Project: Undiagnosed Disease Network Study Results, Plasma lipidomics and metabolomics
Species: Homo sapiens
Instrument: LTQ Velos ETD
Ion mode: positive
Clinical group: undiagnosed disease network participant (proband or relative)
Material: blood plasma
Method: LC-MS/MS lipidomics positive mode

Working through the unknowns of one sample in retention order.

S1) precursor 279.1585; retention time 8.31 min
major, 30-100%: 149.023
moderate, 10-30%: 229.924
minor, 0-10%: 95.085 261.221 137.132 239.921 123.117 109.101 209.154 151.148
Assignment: C16H23O4+; most likely C16H22O4 as [M+H]+. No structure assigned. Likely class: Benzene and substituted derivatives. Estimated probability 0.95.
Candidates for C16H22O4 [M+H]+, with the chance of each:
  Dibutyl phthalate, CCCCOC(=O)c1ccccc1C(=O)OCCCC, p=30%
  Diisobutyl phthalate, CC(C)COC(=O)c1ccccc1C(=O)OCC(C)C, p=7%
  MEHP, CCCCC(CC)COC(=O)c1ccccc1C(=O)O, p=5%
  not listed, p=58%
Fragment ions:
  149.023 C8H5O3+
  137.132 C10H17+
  123.117 C9H15+
  95.085 C7H11+

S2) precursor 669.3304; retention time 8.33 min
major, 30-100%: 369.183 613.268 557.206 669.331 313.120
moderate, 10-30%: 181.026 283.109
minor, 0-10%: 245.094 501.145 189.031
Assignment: Losses from the precursor: C4H8 to 613.268. Tentative formulas, best first: C34H55O9P2+ 0.16. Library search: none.

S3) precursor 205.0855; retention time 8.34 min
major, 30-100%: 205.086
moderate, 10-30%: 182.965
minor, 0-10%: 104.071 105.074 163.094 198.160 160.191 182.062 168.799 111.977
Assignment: Ion formula probably C12H13O3+. A better scan would help confirm this.

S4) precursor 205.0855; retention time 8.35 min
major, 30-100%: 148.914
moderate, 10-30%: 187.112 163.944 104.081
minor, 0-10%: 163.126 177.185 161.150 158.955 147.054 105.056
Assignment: Ion formula probably C12H13O3+. A better scan would help confirm this. Some main peaks are unassigned, so the spectrum may be mixed.

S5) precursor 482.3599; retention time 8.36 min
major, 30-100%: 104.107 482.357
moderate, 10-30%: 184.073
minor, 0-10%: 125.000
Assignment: Tentative formulas, best first: C24H53NO6P+ 0.69. The first would be C24H52NO6P as [M+H]+. If C24H53NO6P+: fragments: 184.073 C5H15NO4P+, 104.107 C5H14NO+. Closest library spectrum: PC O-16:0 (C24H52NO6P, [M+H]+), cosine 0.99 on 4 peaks; too weak to name it.

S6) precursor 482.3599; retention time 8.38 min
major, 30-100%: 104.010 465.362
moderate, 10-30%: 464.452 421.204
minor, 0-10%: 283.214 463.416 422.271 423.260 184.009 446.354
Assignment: The ion is C24H53NO6P+. A better scan would help confirm this.

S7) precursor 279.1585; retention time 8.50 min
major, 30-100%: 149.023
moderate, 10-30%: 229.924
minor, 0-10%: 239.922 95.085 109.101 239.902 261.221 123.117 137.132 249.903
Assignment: C16H23O4+; most likely C16H22O4 as [M+H]+. No structure assigned. Likely class: Benzene and substituted derivatives. Estimated probability 0.94.
Candidates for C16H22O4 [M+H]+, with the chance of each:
  Dibutyl phthalate, CCCCOC(=O)c1ccccc1C(=O)OCCCC, p=30%
  Diisobutyl phthalate, CC(C)COC(=O)c1ccccc1C(=O)OCC(C)C, p=7%
  MEHP, CCCCC(CC)COC(=O)c1ccccc1C(=O)O, p=5%
  not listed, p=58%
Fragment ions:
  149.023 C8H5O3+
  109.101 C8H13+
  95.085 C7H11+

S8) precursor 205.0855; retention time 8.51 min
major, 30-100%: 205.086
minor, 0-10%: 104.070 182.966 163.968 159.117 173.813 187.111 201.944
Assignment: Ion formula probably C12H13O3+.

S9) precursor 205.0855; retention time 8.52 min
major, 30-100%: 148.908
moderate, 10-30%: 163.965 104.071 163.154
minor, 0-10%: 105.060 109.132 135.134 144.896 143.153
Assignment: Ion formula probably C12H13O3+. A better scan would help confirm this. Some main peaks are unassigned, so the spectrum may be mixed.

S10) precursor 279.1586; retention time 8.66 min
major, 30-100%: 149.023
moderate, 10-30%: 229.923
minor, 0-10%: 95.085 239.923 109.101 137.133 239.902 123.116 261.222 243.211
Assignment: C16H23O4+; most likely C16H22O4 as [M+H]+. No structure assigned. Likely class: Benzene and substituted derivatives. Estimated probability 0.95.
Candidates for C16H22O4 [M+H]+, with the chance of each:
  Dibutyl phthalate, CCCCOC(=O)c1ccccc1C(=O)OCCCC, p=30%
  Diisobutyl phthalate, CC(C)COC(=O)c1ccccc1C(=O)OCC(C)C, p=7%
  MEHP, CCCCC(CC)COC(=O)c1ccccc1C(=O)O, p=5%
  not listed, p=58%
Fragment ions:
  149.023 C8H5O3+
  137.133 C10H17+
  109.101 C8H13+
  95.085 C7H11+

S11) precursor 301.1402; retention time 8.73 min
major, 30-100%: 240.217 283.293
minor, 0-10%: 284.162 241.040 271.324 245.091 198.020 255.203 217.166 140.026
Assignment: Ion formula probably C16H22NaO4+. A better scan would help confirm this. Some main peaks are unassigned, so the spectrum may be mixed.

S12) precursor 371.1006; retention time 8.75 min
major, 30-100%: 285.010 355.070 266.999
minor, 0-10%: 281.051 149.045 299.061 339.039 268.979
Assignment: Reads as siloxane background ion. A better scan would help confirm this. Estimated probability 0.93.

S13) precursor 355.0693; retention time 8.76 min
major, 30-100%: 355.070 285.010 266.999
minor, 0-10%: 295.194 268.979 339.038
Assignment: Reads as siloxane background ion. Estimated probability 0.95.

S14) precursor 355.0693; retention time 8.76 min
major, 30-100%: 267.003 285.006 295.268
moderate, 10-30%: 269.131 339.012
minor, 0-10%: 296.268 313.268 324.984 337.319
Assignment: Reads as siloxane background ion. A better scan would help confirm this. Estimated probability 0.93.

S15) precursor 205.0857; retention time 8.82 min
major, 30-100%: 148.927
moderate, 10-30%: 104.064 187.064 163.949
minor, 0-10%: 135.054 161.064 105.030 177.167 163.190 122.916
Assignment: Ion formula probably C12H13O3+. A better scan would help confirm this. Some main peaks are unassigned, so the spectrum may be mixed.

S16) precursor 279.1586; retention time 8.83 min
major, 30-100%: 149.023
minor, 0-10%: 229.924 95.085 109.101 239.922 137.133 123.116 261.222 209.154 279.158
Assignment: Tentatively Dibutyl phthalate, CCCCOC(=O)c1ccccc1C(=O)OCCCC or a related isomer (C16H22O4, [M+H]+). Likely class: Benzene and substituted derivatives. Estimated probability 0.50.
Candidates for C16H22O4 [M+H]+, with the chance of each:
  Dibutyl phthalate, CCCCOC(=O)c1ccccc1C(=O)OCCCC, p=50%
  Diisobutyl phthalate, CC(C)COC(=O)c1ccccc1C(=O)OCC(C)C, p=7%
  MEHP, CCCCC(CC)COC(=O)c1ccccc1C(=O)O, p=5%
  not listed, p=38%
Fragment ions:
  279.158 C16H23O4+ precursor
  149.023 C8H5O3+
  109.101 C8H13+
  95.085 C7H11+

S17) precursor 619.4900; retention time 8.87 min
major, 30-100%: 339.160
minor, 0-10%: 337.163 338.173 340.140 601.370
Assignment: Ion formula probably C36H68NaO6+. A better scan would help confirm this.

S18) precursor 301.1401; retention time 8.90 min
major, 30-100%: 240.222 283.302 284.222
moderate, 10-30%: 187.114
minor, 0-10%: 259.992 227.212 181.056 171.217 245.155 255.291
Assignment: Ion formula probably C16H22NaO4+. Some main peaks are unassigned, so the spectrum may be mixed.

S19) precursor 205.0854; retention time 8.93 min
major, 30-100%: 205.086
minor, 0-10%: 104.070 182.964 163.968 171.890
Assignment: Ion formula probably C12H13O3+.

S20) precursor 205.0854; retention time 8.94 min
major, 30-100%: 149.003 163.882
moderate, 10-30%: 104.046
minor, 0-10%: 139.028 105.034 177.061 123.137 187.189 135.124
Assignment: Ion formula probably C12H13O3+. A better scan would help confirm this. Some main peaks are unassigned, so the spectrum may be mixed.

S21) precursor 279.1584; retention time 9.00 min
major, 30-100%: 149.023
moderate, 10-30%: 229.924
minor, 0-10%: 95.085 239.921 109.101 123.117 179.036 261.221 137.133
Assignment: Tentatively Dibutyl phthalate, CCCCOC(=O)c1ccccc1C(=O)OCCCC or a related isomer (C16H22O4, [M+H]+). Likely class: Benzene and substituted derivatives. Estimated probability 0.51.
Candidates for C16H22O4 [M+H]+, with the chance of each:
  Dibutyl phthalate, CCCCOC(=O)c1ccccc1C(=O)OCCCC, p=51%
  Diisobutyl phthalate, CC(C)COC(=O)c1ccccc1C(=O)OCC(C)C, p=7%
  MEHP, CCCCC(CC)COC(=O)c1ccccc1C(=O)O, p=5%
  not listed, p=37%
Fragment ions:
  149.023 C8H5O3+
  109.101 C8H13+
  95.085 C7H11+

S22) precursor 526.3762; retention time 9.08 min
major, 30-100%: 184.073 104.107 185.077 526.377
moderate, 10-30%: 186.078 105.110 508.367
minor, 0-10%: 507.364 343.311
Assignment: The ion is C26H55NO7P+. Likely class: Glycerophospholipids. The selected precursor is its M+2 isotope peak. Estimated probability 0.98.

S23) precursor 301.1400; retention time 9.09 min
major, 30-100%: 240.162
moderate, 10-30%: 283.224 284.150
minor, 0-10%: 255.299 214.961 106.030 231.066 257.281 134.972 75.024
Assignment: Ion formula probably C16H22NaO4+. A better scan would help confirm this. Some main peaks are unassigned, so the spectrum may be mixed.

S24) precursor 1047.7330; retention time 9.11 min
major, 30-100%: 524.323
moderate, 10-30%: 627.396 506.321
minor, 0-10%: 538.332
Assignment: The ion is C52H109N2O14P2+. A better scan would help confirm this. Some main peaks are unassigned, so the spectrum may be mixed.

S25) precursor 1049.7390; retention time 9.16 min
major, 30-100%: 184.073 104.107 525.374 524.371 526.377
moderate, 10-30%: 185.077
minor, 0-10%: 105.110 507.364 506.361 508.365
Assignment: Ion formula probably C52H109N2O14P2+. The selected precursor is its M+2 isotope peak. Estimated probability 0.70.

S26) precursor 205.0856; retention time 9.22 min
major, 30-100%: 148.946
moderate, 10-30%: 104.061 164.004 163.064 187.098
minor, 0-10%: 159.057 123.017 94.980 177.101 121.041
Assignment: Ion formula probably C12H13O3+. A better scan would help confirm this. Some main peaks are unassigned, so the spectrum may be mixed.

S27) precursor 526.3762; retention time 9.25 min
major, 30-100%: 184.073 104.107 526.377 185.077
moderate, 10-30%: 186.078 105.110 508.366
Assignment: The ion is C26H55NO7P+. Likely class: Glycerophospholipids. The selected precursor is its M+2 isotope peak. Estimated probability 0.98.

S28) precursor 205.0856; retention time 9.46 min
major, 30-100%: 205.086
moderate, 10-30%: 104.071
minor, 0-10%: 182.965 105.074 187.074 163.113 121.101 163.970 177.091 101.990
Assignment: Ion formula probably C12H13O3+. A better scan would help confirm this.

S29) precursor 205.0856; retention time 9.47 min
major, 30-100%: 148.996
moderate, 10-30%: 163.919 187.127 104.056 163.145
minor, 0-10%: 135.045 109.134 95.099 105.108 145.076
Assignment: The ion is C12H13O3+. A better scan would help confirm this. Some main peaks are unassigned, so the spectrum may be mixed.

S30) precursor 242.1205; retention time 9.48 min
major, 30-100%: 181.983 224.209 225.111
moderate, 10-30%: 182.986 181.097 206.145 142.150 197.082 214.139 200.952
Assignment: Ion formula probably C12H20NO2S+. A better scan would help confirm this. Some main peaks are unassigned, so the spectrum may be mixed.
